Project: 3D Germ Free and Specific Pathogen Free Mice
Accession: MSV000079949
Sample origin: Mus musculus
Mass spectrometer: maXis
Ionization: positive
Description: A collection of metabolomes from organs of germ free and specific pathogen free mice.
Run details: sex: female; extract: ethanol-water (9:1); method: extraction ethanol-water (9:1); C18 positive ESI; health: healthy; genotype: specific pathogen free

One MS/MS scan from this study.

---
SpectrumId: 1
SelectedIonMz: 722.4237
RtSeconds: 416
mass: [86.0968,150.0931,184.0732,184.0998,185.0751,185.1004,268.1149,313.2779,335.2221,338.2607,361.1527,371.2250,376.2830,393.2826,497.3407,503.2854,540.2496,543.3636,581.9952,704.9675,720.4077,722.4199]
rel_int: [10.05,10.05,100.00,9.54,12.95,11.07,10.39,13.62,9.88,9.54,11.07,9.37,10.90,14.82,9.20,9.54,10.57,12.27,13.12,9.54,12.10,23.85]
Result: Low-mass fragments fit 86.0968 C5H12N+.
